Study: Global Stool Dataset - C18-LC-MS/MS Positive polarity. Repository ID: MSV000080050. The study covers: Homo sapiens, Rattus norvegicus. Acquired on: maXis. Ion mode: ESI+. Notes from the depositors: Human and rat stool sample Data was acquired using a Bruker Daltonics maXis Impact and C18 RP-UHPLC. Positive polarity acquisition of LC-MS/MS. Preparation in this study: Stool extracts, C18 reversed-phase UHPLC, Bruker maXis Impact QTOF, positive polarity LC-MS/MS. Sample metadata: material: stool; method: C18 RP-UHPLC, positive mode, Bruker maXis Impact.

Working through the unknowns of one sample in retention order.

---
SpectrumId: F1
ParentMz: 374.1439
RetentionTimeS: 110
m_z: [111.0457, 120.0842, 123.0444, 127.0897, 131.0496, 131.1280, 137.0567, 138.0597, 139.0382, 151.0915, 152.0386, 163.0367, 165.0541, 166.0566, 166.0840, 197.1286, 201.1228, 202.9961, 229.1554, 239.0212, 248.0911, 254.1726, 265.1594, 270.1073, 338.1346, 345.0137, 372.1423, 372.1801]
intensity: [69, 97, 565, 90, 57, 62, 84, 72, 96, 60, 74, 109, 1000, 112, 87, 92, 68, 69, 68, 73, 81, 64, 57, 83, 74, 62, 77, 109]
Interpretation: Tentative composition C16H24NO9+.
Candidates for C16H20O9 [M+NH4]+, with the chance of each: O=C(CCc1ccc(O)c(O)c1)OC1CC(O)(C(=O)O)CC(O)C1O: 0.14; O=C(O)C1(O)CC(O)C(O)C(OOCC=Cc2ccc(O)c(O)c2)C1: 0.03; none of these: 0.83
Peak formulas, by exact mass: 123.0444: C7H7O2+; 131.0496: C9H7O+; 139.0382: C7H7O3+; 165.0541: C9H9O3+; 248.0911: C13H14NO4+

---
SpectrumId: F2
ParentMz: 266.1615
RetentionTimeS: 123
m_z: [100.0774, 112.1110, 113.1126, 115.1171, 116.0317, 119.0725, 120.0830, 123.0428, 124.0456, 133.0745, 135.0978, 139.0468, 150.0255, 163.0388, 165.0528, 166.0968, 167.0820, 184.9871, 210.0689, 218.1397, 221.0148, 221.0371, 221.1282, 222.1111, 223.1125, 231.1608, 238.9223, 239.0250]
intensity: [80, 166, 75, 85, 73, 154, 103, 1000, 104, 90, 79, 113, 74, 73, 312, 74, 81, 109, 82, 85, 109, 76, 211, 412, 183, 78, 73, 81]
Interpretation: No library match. Formula: undetermined. Fragments with one fitting formula: 112.1110 C7H14N+.

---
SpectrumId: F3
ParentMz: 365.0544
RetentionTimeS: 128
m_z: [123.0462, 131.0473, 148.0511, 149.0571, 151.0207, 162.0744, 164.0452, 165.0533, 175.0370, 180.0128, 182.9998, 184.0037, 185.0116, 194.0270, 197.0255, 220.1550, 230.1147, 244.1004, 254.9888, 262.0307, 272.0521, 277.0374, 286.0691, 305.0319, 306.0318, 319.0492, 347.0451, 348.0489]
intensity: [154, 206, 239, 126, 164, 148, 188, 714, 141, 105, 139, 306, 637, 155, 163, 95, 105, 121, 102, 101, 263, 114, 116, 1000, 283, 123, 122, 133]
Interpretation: Ion C14H13N4O6S+, likely [M+H]+ of C14H12N4O6S; structure open.
Peak formulas, by exact mass: 131.0473: C7H5N3+•; 148.0511: C9H8O2+•; 149.0571: C7H7N3O+•; 151.0207: C8H7OS+; 164.0452: C7H6N3O2+; 165.0533: C9H9O3+; 175.0370: C8H5N3O2+•; 194.0270: C9H8NO2S+; 197.0255: C9H9O3S+; 272.0521: C12H8N4O4+•; 277.0374: C11H9N4O3S+ (C3H4O3 lost); 286.0691: C13H10N4O4+•; 305.0319: C12H9N4O4S+ (C2H4O2 lost); 319.0492: C13H11N4O4S+ (CH2O2 lost); 347.0451: C14H11N4O5S+ (H2O lost)

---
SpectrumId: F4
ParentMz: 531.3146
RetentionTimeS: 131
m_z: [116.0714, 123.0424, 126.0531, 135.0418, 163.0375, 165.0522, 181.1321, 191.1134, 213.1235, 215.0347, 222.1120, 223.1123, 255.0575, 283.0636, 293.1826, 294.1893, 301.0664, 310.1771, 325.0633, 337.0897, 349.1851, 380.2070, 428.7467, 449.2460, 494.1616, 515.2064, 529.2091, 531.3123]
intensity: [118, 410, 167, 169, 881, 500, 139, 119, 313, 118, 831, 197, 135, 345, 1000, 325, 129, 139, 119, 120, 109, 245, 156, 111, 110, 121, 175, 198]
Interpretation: [M+H]+ of C28H42N4O6; best candidate, uncertain: Kukoamine A, O=C(CCc1ccc(O)c(O)c1)NCCCNCCCCNCCCNC(=O)CCc1ccc(O)c(O)c1.
Candidates for C28H42N4O6 [M+H]+, with the chance of each: Kukoamine A, O=C(CCc1ccc(O)c(O)c1)NCCCNCCCCNCCCNC(=O)CCc1ccc(O)c(O)c1: 0.56; none of these: 0.44
Peak formulas, by exact mass: 123.0424: C5H5N3O+•; 126.0531: C4H6N4O+•; 135.0418: C6H5N3O+•; 165.0522: C7H7N3O2+•; 181.1321: C10H17N2O+; 191.1134: C6H15N4O3+; 213.1235: C10H17N2O3+; 222.1120: C12H16NO3+; 223.1123: C16H15O+; 294.1893: C13H28NO6+; 349.1851: C17H25N4O4+; 380.2070: C20H30NO6+; 531.3123: C28H43N4O6+ (precursor)

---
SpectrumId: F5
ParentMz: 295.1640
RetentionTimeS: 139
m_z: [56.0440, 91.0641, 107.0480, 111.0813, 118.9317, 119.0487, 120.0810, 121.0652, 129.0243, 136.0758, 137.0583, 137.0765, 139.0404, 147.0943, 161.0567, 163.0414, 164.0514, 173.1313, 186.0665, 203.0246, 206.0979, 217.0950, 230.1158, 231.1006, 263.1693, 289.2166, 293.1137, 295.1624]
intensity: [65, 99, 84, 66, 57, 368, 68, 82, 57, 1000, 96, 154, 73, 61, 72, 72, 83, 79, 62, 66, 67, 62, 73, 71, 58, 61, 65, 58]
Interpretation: Ion C15H23N2O4+, likely [M+H]+ of C15H22N2O4; structure open. Class: Carboxylic acids and derivatives.
Peak formulas, by exact mass: 107.0480: C7H7O+; 119.0487: C8H7O+; 120.0810: C8H10N+; 121.0652: C8H9O+; 136.0758: C8H10NO+; 137.0583: C8H9O2+; 173.1313: C13H17+; 230.1158: C14H16NO2+ (CH7NO2 lost); 231.1006: C14H15O3+ (CH8N2O lost); 295.1624: C15H23N2O4+ (precursor)

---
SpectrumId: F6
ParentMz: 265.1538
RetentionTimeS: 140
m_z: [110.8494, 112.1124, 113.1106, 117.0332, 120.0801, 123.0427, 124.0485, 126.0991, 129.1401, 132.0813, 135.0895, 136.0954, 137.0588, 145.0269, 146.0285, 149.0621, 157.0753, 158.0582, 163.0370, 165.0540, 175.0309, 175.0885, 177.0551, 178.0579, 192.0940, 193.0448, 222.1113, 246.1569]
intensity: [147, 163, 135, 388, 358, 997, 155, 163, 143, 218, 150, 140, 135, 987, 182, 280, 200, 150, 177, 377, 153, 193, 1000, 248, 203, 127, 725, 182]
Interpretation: Ion formula C14H21N2O3+; adduct and structure open. This scan alone may not settle the call. Much of the strong signal is not assigned to this ion.

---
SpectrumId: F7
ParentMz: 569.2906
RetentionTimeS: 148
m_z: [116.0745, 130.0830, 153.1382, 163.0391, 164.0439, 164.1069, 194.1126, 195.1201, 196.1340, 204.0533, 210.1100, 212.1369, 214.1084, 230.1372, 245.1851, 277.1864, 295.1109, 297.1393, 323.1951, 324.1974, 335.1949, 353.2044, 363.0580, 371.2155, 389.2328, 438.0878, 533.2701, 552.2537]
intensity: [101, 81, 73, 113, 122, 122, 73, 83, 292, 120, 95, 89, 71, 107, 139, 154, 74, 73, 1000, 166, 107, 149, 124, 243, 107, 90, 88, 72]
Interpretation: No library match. Formula: undetermined. Precursor loses C12H20O10 to 245.1851. Fragments with one fitting formula: 164.1069 C10H14NO+, 153.1382 C9H17N2+.

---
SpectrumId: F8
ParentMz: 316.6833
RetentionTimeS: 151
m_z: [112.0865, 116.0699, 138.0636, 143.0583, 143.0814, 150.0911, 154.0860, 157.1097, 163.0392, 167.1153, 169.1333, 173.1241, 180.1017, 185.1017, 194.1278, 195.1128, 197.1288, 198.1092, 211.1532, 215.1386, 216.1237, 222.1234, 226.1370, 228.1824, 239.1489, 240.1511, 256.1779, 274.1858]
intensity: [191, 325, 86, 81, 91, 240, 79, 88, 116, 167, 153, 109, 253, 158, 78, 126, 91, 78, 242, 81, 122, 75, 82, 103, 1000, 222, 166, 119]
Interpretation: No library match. Formula: undetermined. Fragments with one fitting formula: 116.0699 C5H10NO2+.

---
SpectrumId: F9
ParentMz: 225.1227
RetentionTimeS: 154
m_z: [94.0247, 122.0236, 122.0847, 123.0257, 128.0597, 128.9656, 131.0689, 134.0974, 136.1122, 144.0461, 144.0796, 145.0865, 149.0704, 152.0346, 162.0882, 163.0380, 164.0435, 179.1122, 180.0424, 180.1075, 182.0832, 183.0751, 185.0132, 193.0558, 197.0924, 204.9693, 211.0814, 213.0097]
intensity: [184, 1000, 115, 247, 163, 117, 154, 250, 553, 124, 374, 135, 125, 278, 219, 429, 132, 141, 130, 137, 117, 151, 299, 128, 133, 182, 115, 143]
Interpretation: Tentative composition C11H17N2O3+. Much of the strong signal is not assigned to this ion.

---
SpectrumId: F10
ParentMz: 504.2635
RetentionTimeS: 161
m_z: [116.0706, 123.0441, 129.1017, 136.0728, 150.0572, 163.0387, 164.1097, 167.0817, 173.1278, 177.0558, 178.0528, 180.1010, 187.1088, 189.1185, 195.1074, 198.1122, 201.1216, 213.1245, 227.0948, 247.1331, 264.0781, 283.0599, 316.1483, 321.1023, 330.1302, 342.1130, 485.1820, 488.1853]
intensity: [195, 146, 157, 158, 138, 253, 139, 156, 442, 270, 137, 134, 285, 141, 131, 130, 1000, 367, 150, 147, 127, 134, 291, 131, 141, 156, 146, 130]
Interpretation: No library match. Formula: undetermined. Fragments with one fitting formula: 123.0441 C7H7O2+, 116.0706 C5H10NO2+.

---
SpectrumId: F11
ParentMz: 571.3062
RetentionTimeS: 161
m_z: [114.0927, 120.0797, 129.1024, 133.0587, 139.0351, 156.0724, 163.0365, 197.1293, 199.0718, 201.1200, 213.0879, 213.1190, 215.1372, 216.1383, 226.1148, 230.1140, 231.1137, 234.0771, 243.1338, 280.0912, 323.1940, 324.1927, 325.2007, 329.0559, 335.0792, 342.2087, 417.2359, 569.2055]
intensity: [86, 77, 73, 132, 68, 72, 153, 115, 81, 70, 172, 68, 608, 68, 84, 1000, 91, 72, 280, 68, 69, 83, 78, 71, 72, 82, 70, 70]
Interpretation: Ion C25H43N6O9+, likely [M+H]+ of C25H42N6O9; structure open. This scan alone may not settle the call.
Candidates for C25H42N6O9 [M+H]+, with the chance of each: CCC(C)C(NC(=O)C(N)CCC(=O)O)C(=O)NC(C(=O)N1CCCC1C(=O)NC(CC(N)=O)C(=O)O)C(C)C: 0.40; none of these: 0.60
Peak formulas, by exact mass: 120.0797: C8H10N+; 129.1024: C6H13N2O+; 213.0879: C10H9N6+; 213.1190: C5H17N4O5+; 226.1148: C5H16N5O5+; 234.0771: C13H8N5+; 280.0912: C12H14N3O5+; 325.2007: C18H29O5+; 417.2359: C23H33N2O5+

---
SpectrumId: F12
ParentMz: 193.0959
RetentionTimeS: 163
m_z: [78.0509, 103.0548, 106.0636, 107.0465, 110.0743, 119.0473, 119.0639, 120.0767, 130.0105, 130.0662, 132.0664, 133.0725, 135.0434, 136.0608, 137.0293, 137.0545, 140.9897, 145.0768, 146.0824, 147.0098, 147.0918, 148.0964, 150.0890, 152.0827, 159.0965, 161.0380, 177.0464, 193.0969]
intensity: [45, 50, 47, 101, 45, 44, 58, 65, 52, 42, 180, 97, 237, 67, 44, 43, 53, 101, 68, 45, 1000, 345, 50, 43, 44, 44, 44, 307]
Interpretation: Ion C10H13N2O2+, likely [M+H]+ of C10H12N2O2; structure open. This scan alone may not settle the call.
Peak formulas, by exact mass: 103.0548: C8H7+ (C2H6N2O2 lost); 135.0434: C8H7O2+ (C2H6N2 lost); 147.0918: C9H11N2+ (CH2O2 lost); 193.0969: C10H13N2O2+ (precursor)

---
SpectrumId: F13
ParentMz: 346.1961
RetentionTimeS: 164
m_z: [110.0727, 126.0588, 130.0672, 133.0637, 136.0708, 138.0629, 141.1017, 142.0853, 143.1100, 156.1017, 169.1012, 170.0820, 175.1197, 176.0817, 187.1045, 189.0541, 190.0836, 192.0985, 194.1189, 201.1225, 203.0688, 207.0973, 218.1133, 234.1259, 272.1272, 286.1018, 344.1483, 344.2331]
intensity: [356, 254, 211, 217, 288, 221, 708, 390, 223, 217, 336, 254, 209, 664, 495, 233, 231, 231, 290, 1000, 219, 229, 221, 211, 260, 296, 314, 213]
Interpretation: Tentative composition C15H28N3O6+. This scan alone may not settle the call.
Candidates for C15H27N3O6 [M+H]+, with the chance of each: Val-Asp-Ile, CCC(C)C(NC(=O)C(CC(=O)O)NC(=O)C(N)C(C)C)C(=O)O: 0.10; Asp-Val-Leu, CC(C)CC(NC(=O)C(NC(=O)C(N)CC(=O)O)C(C)C)C(=O)O: 0.04; Leu-Asp-Val, CC(C)CC(N)C(=O)NC(CC(=O)O)C(=O)NC(C(=O)O)C(C)C: 0.03; none of these: 0.83
Peak formulas, by exact mass: 133.0637: C9H9O+; 136.0708: C3H10N3O3+; 141.1017: C7H13N2O+; 142.0853: C7H12NO2+; 156.1017: C8H14NO2+; 169.1012: C13H13+; 176.0817: C9H10N3O+; 189.0541: C11H9O3+; 201.1225: C9H17N2O3+; 203.0688: C12H11O3+; 207.0973: C7H15N2O5+; 218.1133: C8H16N3O4+

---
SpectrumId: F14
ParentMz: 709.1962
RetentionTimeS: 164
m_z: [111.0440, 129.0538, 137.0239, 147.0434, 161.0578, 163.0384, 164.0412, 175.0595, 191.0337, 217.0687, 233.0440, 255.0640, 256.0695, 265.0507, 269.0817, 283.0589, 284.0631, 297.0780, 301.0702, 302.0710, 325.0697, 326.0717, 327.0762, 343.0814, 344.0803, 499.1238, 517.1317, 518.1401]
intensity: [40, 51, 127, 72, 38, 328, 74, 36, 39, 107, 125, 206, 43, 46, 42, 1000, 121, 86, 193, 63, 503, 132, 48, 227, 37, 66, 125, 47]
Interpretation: Ion C32H37O18+, likely [M+H]+ of C32H36O18; structure open.
Peak formulas, by exact mass: 129.0538: C6H9O3+; 137.0239: C7H5O3+; 147.0434: C9H7O2+; 163.0384: C9H7O3+; 217.0687: C9H13O6+; 233.0440: C12H9O5+; 255.0640: C15H11O4+; 269.0817: C16H13O4+; 283.0589: C16H11O5+; 301.0702: C16H13O6+; 325.0697: C18H13O6+; 343.0814: C18H15O7+; 499.1238: C25H23O11+; 517.1317: C25H25O12+

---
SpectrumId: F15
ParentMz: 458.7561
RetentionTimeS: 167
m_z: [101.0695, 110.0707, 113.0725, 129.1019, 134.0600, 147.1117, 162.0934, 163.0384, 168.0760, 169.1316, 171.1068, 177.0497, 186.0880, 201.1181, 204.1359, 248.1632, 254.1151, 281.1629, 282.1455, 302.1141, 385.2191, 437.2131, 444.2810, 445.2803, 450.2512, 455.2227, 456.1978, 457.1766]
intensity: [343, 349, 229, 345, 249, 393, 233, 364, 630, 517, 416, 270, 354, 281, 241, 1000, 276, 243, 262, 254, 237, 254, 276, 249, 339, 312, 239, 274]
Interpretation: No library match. Formula: undetermined. Fragments with one fitting formula: 147.1117 C6H15N2O2+, 110.0707 C5H8N3+. Often a marker: 110.0707 (histidine immonium); isomers are possible.

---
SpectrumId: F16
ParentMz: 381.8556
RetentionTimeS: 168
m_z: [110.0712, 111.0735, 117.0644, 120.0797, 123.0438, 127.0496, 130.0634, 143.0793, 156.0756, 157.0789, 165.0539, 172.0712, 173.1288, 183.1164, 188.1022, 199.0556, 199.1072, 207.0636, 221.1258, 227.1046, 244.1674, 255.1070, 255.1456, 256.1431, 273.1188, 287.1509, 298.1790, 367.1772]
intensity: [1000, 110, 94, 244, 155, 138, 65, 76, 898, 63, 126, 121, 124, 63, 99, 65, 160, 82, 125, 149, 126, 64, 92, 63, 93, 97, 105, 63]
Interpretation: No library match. Formula: undetermined. Fragments with one fitting formula: 156.0756 C6H10N3O2+, 127.0496 C5H7N2O2+, 120.0797 C8H10N+. Often a marker: 120.0797 (phenylalanine immonium); isomers are possible.

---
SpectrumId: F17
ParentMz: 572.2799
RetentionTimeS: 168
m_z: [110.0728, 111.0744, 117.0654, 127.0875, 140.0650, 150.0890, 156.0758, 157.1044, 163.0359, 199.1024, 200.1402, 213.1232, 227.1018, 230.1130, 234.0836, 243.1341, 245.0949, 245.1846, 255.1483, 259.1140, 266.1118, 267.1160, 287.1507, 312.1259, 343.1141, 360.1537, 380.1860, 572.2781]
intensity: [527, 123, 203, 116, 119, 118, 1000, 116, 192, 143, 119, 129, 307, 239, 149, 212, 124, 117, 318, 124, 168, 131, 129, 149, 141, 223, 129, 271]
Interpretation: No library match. Formula: undetermined. Fragments with one fitting formula: 156.0758 C6H10N3O2+, 117.0654 C4H9N2O2+.

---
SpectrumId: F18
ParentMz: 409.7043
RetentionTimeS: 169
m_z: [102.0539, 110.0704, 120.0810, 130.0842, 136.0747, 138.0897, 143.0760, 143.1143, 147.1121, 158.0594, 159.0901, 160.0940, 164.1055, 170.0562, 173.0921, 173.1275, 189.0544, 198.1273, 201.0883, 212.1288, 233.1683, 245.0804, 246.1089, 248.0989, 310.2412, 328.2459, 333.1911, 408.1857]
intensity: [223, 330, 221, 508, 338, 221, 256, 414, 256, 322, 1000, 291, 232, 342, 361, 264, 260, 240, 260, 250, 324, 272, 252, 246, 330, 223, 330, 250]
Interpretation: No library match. Formula: undetermined. Fragments with one fitting formula: 147.1121 C6H15N2O2+, 120.0810 C8H10N+, 110.0704 C5H8N3+, 102.0539 C4H8NO2+. Often a marker: 120.0810 (phenylalanine immonium), 110.0704 (histidine immonium); isomers are possible.

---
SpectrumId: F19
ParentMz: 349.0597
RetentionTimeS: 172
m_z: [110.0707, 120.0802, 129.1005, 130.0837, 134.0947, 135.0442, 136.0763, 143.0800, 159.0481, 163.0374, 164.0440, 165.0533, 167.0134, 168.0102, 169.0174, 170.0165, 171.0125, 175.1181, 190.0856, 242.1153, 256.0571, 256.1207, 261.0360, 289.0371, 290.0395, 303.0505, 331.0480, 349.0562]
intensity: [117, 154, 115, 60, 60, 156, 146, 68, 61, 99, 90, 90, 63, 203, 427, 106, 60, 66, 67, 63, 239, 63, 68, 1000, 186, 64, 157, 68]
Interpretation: Tentative composition C14H13N4O5S+.
Peak formulas, by exact mass: 110.0707: C5H8N3+; 120.0802: C8H10N+; 135.0442: C8H7O2+; 164.0440: C7H6N3O2+; 165.0533: C9H9O3+; 168.0102: C7H6NO2S+; 169.0174: C5H5N4OS+; 190.0856: C11H12NO2+; 256.0571: C12H8N4O3+•; 289.0371: C12H9N4O3S+ (C2H4O2 lost); 331.0480: C14H11N4O4S+ (H2O lost); 349.0562: C14H13N4O5S+ (precursor)
